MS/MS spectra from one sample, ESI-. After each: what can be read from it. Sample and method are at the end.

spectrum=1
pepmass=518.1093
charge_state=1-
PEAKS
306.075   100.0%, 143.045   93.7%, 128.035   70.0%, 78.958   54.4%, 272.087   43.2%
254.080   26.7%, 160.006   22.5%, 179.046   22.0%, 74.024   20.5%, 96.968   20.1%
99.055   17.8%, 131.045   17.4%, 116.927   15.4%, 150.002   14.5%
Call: By mass alone: 143.045 C5H7N2O3-, 128.035 C5H6NO3-, 99.055 C4H7N2O-, 74.024 C2H4NO2-. Formula: undetermined. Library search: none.

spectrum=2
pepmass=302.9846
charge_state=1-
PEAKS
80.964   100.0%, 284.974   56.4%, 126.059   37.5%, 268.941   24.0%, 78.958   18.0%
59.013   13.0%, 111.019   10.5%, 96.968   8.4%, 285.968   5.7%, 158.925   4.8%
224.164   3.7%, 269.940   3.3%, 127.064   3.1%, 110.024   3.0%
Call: Neutral losses: H2O to 284.974. By mass alone: 59.013 C2H3O2-. Formula: undetermined. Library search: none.

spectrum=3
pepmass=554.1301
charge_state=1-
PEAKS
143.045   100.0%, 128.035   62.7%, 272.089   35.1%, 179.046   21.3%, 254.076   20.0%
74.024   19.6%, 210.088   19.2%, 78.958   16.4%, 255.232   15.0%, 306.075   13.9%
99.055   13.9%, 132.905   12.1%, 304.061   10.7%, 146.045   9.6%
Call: By mass alone: 143.045 C5H7N2O3-, 128.035 C5H6NO3-, 99.055 C4H7N2O-, 74.024 C2H4NO2-. Candidate ion formulas, none certain: C19H30N3O12P2- (84% of fragment height). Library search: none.

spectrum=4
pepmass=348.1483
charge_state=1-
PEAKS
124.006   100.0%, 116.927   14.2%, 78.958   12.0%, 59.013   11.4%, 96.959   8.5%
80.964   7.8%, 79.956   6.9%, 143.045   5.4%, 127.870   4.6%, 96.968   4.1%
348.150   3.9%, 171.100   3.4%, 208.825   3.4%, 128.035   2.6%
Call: Candidate ion formulas, none certain: C15H26NO6S- (46% of fragment height). Top candidate: [M-H]- of C15H27NO6S. Under C15H26NO6S-: fragments: 124.006 C2H6NO3S-, 96.959 HO4S-, 80.964 HO3S-, 59.013 C2H3O2-. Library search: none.

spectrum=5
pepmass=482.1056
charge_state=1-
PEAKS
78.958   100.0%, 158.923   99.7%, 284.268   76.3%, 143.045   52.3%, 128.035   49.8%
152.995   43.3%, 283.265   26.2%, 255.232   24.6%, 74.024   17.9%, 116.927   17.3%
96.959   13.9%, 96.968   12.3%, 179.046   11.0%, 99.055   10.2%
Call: By mass alone: 143.045 C5H7N2O3-, 128.035 C5H6NO3-, 99.055 C4H7N2O-, 74.024 C2H4NO2-. Formula: undetermined. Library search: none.

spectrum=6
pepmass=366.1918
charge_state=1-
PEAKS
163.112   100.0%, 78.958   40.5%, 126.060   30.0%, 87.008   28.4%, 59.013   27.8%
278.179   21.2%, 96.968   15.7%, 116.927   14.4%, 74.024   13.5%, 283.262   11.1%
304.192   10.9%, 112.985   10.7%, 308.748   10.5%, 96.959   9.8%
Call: Ion formula probably C19H28NO6-. (p = 0.90).
Peak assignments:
  163.112 C11H15O-
  87.008 C3H3O3-
  74.024 C2H4NO2-
  59.013 C2H3O2-

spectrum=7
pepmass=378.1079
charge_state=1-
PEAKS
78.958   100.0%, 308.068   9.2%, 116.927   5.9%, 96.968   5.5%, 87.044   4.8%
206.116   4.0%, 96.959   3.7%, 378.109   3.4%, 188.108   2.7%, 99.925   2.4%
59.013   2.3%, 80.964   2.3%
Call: Ion formula probably C16H22NNaO6P-. Another ion of the same compound would help confirm this. (p = 0.85).
Peak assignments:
  378.109 C16H22NNaO6P- precursor
  308.068 C14H15NO5P-
  96.968 H2O4P-
  87.044 C4H7O2-
  78.958 O3P-

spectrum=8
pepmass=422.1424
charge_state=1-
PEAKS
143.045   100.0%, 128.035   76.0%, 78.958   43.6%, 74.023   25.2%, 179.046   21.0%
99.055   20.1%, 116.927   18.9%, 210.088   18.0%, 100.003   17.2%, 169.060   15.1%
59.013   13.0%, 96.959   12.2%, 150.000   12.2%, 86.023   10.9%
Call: By mass alone: 143.045 C5H7N2O3-, 128.035 C5H6NO3-, 100.003 C3H2NO3-, 99.055 C4H7N2O-, 86.023 C3H4NO2-, 74.023 C2H4NO2-, 59.013 C2H3O2-. Formula: undetermined. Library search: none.

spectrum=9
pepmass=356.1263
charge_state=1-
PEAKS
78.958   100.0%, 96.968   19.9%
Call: Ion formula probably C16H23NO6P-. (p = 0.89).
Peak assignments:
  96.968 H2O4P-
  78.958 O3P-

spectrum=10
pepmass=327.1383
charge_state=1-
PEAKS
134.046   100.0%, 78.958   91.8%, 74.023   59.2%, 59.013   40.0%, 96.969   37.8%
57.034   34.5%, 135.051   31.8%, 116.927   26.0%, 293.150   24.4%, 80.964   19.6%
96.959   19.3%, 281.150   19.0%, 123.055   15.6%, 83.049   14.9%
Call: By mass alone: 123.055 C6H7N2O-, 83.049 C5H7O-, 57.034 C3H5O-. Formula: undetermined. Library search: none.

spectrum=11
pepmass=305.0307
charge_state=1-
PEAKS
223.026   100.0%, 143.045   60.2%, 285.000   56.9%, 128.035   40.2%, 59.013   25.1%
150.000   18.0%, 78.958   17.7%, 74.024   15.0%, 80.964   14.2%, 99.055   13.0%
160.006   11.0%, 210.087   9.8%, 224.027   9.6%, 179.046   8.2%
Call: By mass alone: 128.035 C5H6NO3-, 99.055 C4H7N2O-, 74.024 C2H4NO2-, 59.013 C2H3O2-. Formula: undetermined. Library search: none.

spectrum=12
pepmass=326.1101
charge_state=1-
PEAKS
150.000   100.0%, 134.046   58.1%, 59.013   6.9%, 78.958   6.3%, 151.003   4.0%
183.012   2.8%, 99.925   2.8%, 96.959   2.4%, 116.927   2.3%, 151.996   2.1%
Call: Ion formula C12H16N5O6-; adduct and structure open. A better scan would help confirm this. Some main peaks are unassigned, so the spectrum may be mixed.

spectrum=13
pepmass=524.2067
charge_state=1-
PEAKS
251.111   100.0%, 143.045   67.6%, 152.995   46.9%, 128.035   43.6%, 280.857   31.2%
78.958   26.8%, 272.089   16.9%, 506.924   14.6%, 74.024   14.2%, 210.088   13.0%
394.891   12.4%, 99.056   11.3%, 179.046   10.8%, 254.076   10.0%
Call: By mass alone: 143.045 C5H7N2O3-, 128.035 C5H6NO3-, 99.056 C4H7N2O-, 74.024 C2H4NO2-. Formula: undetermined. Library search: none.

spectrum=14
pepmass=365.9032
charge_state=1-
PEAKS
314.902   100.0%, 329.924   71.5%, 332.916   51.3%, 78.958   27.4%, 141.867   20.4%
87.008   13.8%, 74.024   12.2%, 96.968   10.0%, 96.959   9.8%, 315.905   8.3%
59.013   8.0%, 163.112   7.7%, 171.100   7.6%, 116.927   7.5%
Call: Likely inorganic or metal-containing ion. (p = 0.65).

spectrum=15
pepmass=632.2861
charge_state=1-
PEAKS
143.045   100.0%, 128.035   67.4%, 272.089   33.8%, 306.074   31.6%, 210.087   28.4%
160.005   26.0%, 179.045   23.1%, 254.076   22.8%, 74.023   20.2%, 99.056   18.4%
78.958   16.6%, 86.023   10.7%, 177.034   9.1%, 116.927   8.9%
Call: By mass alone: 143.045 C5H7N2O3-, 128.035 C5H6NO3-, 99.056 C4H7N2O-, 86.023 C3H4NO2-, 74.023 C2H4NO2-. Formula: undetermined. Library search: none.

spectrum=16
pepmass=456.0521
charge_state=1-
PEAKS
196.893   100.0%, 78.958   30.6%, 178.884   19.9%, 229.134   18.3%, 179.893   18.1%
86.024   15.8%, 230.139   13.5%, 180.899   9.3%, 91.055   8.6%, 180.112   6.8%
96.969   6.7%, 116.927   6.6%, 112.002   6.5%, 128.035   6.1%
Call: By mass alone: 128.035 C5H6NO3-, 91.055 C7H7-, 86.024 C3H4NO2-. Formula: undetermined. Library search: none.

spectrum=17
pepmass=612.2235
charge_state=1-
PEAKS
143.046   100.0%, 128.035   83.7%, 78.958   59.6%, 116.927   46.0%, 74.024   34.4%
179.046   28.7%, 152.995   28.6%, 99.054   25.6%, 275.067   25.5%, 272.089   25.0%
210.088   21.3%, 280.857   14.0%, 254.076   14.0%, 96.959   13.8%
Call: By mass alone: 74.024 C2H4NO2-. Formula: undetermined. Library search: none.

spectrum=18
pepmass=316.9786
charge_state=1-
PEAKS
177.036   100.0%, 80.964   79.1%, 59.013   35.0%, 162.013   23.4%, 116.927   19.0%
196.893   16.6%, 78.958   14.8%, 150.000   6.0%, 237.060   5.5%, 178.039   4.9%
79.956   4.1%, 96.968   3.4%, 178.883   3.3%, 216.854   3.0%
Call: By mass alone: 59.013 C2H3O2-. Candidate ion formulas, none certain: C11H9O7S2- (53% of fragment height). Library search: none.

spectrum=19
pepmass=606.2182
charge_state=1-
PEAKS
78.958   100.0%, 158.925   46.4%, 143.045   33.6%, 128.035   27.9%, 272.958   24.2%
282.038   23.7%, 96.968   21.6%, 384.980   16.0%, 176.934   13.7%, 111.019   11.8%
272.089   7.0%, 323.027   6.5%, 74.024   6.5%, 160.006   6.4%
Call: By mass alone: 143.045 C5H7N2O3-, 128.035 C5H6NO3-, 111.019 C4H3N2O2-, 74.024 C2H4NO2-. Formula: undetermined. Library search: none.

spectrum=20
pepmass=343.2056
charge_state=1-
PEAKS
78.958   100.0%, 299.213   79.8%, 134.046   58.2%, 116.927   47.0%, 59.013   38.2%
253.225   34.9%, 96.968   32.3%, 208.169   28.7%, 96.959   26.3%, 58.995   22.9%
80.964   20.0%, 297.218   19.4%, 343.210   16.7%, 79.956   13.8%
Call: Neutral losses: CO2 to 299.213. By mass alone: 59.013 C2H3O2-. Formula: undetermined. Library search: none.

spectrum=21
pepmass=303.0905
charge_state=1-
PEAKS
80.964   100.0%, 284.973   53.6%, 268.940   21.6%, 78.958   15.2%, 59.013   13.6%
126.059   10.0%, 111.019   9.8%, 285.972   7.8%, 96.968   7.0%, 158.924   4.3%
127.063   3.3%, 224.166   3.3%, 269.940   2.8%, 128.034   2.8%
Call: Ion formula probably C13H19O6S-. (p = 0.58).
Peak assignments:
  80.964 HO3S-
  59.013 C2H3O2-

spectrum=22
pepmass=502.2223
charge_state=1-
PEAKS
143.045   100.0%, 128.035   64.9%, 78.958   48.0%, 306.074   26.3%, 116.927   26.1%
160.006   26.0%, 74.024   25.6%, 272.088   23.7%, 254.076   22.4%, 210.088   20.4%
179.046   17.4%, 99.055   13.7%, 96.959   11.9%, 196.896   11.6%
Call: By mass alone: 143.045 C5H7N2O3-, 128.035 C5H6NO3-, 99.055 C4H7N2O-, 74.024 C2H4NO2-. Formula: undetermined. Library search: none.

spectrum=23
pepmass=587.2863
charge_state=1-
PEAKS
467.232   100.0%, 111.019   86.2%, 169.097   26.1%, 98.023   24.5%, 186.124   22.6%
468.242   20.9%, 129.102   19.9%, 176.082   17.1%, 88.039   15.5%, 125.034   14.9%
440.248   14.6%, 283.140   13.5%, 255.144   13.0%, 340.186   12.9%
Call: By mass alone: 169.097 C8H13N2O2-, 111.019 C4H3N2O2-, 88.039 C3H6NO2-. Formula: undetermined. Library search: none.

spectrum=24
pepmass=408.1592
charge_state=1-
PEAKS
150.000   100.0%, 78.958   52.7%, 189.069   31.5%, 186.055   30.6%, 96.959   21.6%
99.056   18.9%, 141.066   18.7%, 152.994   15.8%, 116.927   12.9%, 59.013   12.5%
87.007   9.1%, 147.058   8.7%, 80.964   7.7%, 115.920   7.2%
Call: By mass alone: 141.066 C6H9N2O2-, 99.056 C4H7N2O-, 87.007 C3H3O3-, 59.013 C2H3O2-. Formula: undetermined. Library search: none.

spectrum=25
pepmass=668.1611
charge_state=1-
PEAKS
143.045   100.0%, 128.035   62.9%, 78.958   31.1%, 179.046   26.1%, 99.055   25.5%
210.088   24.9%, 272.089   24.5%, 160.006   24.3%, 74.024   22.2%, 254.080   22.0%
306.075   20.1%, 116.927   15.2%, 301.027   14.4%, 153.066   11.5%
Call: By mass alone: 153.066 C7H9N2O2-, 143.045 C5H7N2O3-, 128.035 C5H6NO3-, 99.055 C4H7N2O-, 74.024 C2H4NO2-. Formula: undetermined. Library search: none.

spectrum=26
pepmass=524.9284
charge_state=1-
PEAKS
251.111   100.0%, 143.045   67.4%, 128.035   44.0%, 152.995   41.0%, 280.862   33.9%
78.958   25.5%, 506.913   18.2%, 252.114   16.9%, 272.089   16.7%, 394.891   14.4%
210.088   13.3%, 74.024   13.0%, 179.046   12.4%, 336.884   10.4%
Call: Likely inorganic or metal-containing ion. (p = 0.80).

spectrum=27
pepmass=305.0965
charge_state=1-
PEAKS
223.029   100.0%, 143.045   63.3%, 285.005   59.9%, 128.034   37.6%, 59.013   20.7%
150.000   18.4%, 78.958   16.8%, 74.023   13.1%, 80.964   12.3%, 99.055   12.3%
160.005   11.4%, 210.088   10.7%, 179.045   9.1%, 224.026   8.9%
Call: By mass alone: 143.045 C5H7N2O3-, 128.034 C5H6NO3-, 99.055 C4H7N2O-, 74.023 C2H4NO2-. Formula: undetermined. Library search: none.

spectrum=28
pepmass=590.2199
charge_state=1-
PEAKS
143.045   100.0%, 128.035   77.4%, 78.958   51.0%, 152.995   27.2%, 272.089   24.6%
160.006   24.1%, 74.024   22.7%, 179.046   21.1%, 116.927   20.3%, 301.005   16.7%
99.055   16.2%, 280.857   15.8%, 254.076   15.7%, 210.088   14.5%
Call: By mass alone: 143.045 C5H7N2O3-, 128.035 C5H6NO3-, 99.055 C4H7N2O-, 74.024 C2H4NO2-. Formula: undetermined. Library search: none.

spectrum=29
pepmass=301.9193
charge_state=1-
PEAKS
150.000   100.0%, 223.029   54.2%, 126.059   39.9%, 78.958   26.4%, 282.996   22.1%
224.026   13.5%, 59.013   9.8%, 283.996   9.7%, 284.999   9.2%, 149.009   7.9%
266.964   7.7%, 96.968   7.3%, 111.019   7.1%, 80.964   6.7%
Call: By mass alone: 59.013 C2H3O2-. Formula: undetermined. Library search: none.

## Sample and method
Organism listed for the study: Rattus norvegicus
Mass spectrometer: Thermo Q Exactive HF-X Orbitrap
Method: negative ion mode, reversed phase HSS T3
Sample: material: Rat H9C2 cell line; chromatography: Reversed phase; ACQUITY UPLC HSS T3 (100 x 2.1mm,1.8um)
Project: The metabolic effects of succinylation and desuccinylation of HADHB at lysine 292
